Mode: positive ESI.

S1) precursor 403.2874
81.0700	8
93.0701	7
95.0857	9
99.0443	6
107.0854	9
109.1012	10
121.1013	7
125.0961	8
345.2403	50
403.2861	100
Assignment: Small ions: 109.1012 C8H13+, 107.0854 C8H11+, 99.0443 C5H7O2+, 95.0857 C7H11+, 93.0701 C7H9+, 81.0700 C6H9+. Retention 4.7 min.

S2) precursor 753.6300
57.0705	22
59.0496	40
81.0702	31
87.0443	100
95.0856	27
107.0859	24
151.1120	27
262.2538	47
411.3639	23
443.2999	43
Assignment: Small ions: 151.1120 C10H15O+, 107.0859 C8H11+, 95.0856 C7H11+, 87.0443 C4H7O2+, 81.0702 C6H9+, 59.0496 C3H7O+, 57.0705 C4H9+. Retention 7.5 min.

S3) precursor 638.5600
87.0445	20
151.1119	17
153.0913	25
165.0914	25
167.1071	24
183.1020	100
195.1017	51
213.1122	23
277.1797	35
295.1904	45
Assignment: Small ions: 151.1119 C10H15O+, 87.0445 C4H7O2+. Retention 7.5 min.

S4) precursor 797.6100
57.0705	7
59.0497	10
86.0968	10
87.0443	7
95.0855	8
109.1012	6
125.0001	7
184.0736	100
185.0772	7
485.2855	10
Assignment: Small ions: 109.1012 C8H13+, 95.0855 C7H11+, 87.0443 C4H7O2+, 86.0968 C5H12N+, 59.0497 C3H7O+, 57.0705 C4H9+. Retention 7.2 min.

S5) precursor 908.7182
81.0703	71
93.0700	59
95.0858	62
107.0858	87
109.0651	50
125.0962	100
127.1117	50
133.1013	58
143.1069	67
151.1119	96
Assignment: Small ions: 151.1119 C10H15O+, 143.1069 C8H15O2+, 109.0651 C7H9O+, 107.0858 C8H11+, 95.0858 C7H11+, 93.0700 C7H9+, 81.0703 C6H9+. Retention 6.8 min.

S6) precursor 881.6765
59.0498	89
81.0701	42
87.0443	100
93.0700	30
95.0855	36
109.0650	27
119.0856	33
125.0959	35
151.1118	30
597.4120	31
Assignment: Small ions: 119.0856 C9H11+, 109.0650 C7H9O+, 95.0855 C7H11+, 93.0700 C7H9+, 87.0443 C4H7O2+, 81.0701 C6H9+, 59.0498 C3H7O+. Retention 7.0 min.

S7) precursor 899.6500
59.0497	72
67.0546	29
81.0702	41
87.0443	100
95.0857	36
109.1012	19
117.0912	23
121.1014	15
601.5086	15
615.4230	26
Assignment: Small ions: 117.0912 C6H13O2+, 109.1012 C8H13+, 95.0857 C7H11+, 87.0443 C4H7O2+, 81.0702 C6H9+, 67.0546 C5H7+, 59.0497 C3H7O+. Retention 7.3 min.

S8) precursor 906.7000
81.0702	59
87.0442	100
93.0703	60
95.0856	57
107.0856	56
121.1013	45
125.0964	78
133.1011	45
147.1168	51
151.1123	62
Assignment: Small ions: 151.1123 C10H15O+, 147.1168 C11H15+, 107.0856 C8H11+, 95.0856 C7H11+, 93.0703 C7H9+, 87.0442 C4H7O2+, 81.0702 C6H9+. Retention 7.1 min.

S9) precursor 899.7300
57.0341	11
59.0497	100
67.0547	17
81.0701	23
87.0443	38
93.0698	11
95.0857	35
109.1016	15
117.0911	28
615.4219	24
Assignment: Small ions: 109.1016 C8H13+, 95.0857 C7H11+, 93.0698 C7H9+, 87.0443 C4H7O2+, 81.0701 C6H9+, 67.0547 C5H7+, 59.0497 C3H7O+, 57.0341 C3H5O+. Retention 7.4 min.

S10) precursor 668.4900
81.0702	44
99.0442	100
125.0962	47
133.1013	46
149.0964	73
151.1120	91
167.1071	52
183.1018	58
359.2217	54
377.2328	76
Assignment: Small ions: 151.1120 C10H15O+, 149.0964 C10H13O+, 99.0442 C5H7O2+, 81.0702 C6H9+. Tentative formulas, best first: C41H66NO6+ (100% of fragment height). Retention 6.3 min.

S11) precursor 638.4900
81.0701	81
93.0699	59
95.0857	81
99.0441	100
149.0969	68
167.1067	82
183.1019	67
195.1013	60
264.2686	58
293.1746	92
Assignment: Small ions: 149.0969 C10H13O+, 95.0857 C7H11+, 93.0699 C7H9+, 81.0701 C6H9+. Tentative formulas, best first: C37H69NO5P+ (100% of fragment height). Retention 6.4 min.

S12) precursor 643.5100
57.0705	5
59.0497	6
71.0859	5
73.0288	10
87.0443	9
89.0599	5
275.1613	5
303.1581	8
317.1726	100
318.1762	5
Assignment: Small ions: 87.0443 C4H7O2+, 73.0288 C3H5O2+, 71.0859 C5H11+, 59.0497 C3H7O+. Retention 7.5 min.

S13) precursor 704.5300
57.0704	21	C4H9+
71.0859	26	C5H11+
85.1014	27	C6H13+
87.0442	12	C4H7O2+
89.0598	100
125.0962	13
133.0860	46
177.1125	14
184.0735	22
227.1275	11	C12H19O4+
Assignment: Ion formula probably C36H75NNaO10+. This ion alone may not settle the call. Confidence 0.79. Retention 5.2 min.

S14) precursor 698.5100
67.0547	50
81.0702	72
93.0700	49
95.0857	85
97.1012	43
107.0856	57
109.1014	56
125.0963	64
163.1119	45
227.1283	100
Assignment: Tentative formulas, best first: C39H73NO7P+ (100% of fragment height). Top candidate: [M+H]+ of C39H72NO7P. If C39H73NO7P+: assigned ions: 227.1283 C12H19O4+, 163.1119 C11H15O+, 109.1014 C8H13+, 107.0856 C8H11+, 97.1012 C7H13+, 95.0857 C7H11+, 93.0700 C7H9+, 81.0702 C6H9+, 67.0547 C5H7+. Retention 6.1 min.

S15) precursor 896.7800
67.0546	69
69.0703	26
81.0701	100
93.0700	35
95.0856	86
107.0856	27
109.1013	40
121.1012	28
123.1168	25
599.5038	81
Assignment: Small ions: 123.1168 C9H15+, 109.1013 C8H13+, 107.0856 C8H11+, 95.0856 C7H11+, 93.0700 C7H9+, 81.0701 C6H9+, 69.0703 C5H9+, 67.0546 C5H7+. Retention 5.8 min.

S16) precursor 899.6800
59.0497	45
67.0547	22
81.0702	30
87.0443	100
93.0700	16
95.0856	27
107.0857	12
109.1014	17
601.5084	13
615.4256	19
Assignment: Small ions: 109.1014 C8H13+, 107.0857 C8H11+, 95.0856 C7H11+, 93.0700 C7H9+, 87.0443 C4H7O2+, 81.0702 C6H9+, 67.0547 C5H7+, 59.0497 C3H7O+. Retention 7.3 min.

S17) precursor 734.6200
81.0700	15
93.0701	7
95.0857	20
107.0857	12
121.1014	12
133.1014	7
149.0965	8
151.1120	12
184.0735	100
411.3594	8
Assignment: Small ions: 151.1120 C10H15O+, 149.0965 C10H13O+, 107.0857 C8H11+, 95.0857 C7H11+, 93.0701 C7H9+, 81.0700 C6H9+. Retention 7.5 min.

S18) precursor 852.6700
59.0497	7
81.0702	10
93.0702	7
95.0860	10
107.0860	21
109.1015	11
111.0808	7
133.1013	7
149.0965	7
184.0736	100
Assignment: Small ions: 149.0965 C10H13O+, 111.0808 C7H11O+, 109.1015 C8H13+, 107.0860 C8H11+, 95.0860 C7H11+, 93.0702 C7H9+, 81.0702 C6H9+, 59.0497 C3H7O+. Retention 7.3 min.

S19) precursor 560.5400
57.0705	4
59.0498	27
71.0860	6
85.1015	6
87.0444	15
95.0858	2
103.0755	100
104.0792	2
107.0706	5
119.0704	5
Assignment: Tentative formulas, best first: C37H70NO2+ (72% of fragment height). If C37H70NO2+: assigned ions: 103.0755 C5H11O2+, 87.0444 C4H7O2+, 85.1015 C6H13+, 71.0860 C5H11+, 59.0498 C3H7O+, 57.0705 C4H9+. Retention 7.5 min.

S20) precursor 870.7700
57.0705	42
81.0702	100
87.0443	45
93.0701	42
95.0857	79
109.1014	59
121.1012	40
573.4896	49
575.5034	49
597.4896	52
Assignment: Small ions: 109.1014 C8H13+, 95.0857 C7H11+, 93.0701 C7H9+, 87.0443 C4H7O2+, 81.0702 C6H9+, 57.0705 C4H9+. Retention 7.5 min.

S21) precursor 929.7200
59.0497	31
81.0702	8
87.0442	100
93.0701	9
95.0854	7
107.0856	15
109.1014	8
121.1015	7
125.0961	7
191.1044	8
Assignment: Small ions: 109.1014 C8H13+, 107.0856 C8H11+, 95.0854 C7H11+, 93.0701 C7H9+, 87.0442 C4H7O2+, 81.0702 C6H9+, 59.0497 C3H7O+. Retention 7.5 min.

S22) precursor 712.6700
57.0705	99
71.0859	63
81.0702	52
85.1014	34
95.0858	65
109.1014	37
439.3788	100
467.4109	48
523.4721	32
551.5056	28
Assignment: Small ions: 109.1014 C8H13+, 95.0858 C7H11+, 85.1014 C6H13+, 81.0702 C6H9+, 71.0859 C5H11+, 57.0705 C4H9+. Retention 7.5 min.

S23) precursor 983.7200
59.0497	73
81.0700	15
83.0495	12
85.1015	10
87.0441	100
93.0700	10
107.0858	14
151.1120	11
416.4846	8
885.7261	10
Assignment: Small ions: 151.1120 C10H15O+, 107.0858 C8H11+, 93.0700 C7H9+, 87.0441 C4H7O2+, 85.1015 C6H13+, 83.0495 C5H7O+, 81.0700 C6H9+, 59.0497 C3H7O+. Retention 7.1 min.

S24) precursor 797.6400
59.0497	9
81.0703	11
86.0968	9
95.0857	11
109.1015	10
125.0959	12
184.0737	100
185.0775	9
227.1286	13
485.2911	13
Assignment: Small ions: 109.1015 C8H13+, 95.0857 C7H11+, 86.0968 C5H12N+, 81.0703 C6H9+, 59.0497 C3H7O+. Retention 7.5 min.

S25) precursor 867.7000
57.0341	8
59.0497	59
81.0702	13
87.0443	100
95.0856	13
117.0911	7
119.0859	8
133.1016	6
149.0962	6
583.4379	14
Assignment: Small ions: 119.0859 C9H11+, 95.0856 C7H11+, 87.0443 C4H7O2+, 81.0702 C6H9+, 59.0497 C3H7O+, 57.0341 C3H5O+. Retention 7.4 min.

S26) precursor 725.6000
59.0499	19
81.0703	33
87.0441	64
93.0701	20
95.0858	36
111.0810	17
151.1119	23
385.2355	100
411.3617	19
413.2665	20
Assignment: Small ions: 151.1119 C10H15O+, 111.0810 C7H11O+, 95.0858 C7H11+, 93.0701 C7H9+, 87.0441 C4H7O2+, 81.0703 C6H9+, 59.0499 C3H7O+. Retention 7.5 min.

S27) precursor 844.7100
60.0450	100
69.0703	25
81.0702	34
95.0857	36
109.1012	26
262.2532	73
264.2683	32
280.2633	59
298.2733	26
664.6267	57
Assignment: Ion formula probably C49H96NO9+. The selected precursor is its M+2 isotope peak. Confidence 0.53. Retention 7.3 min.

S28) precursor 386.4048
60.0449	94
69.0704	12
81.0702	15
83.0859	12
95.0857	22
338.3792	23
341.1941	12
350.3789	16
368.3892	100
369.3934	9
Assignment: Small ions: 95.0857 C7H11+, 83.0859 C6H11+, 81.0702 C6H9+, 69.0704 C5H9+, 60.0449 C2H6NO+. Retention 7.5 min.

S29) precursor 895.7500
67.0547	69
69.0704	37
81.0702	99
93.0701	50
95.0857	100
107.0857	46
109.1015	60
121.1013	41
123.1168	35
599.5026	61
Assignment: Small ions: 123.1168 C9H15+, 109.1015 C8H13+, 107.0857 C8H11+, 95.0857 C7H11+, 93.0701 C7H9+, 81.0702 C6H9+, 69.0704 C5H9+, 67.0547 C5H7+. Retention 7.5 min.

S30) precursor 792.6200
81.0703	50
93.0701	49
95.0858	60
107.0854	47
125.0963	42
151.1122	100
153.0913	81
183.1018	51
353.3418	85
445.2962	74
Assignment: Small ions: 151.1122 C10H15O+, 107.0854 C8H11+, 95.0858 C7H11+, 93.0701 C7H9+, 81.0703 C6H9+. Retention 7.3 min.

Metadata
Sample origin: Homo sapiens
Instrument: Q Exactive
Preparation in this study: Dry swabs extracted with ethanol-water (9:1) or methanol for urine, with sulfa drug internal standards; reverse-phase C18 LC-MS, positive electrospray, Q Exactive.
Method: C18 positive ESI, Q Exactive
Extract: ethanol-water (9:1)
Material: arm skin
Clinical group: healthy
Project: Amerindians UrbanizationGradient
Tags: feces, urine, skin, urban
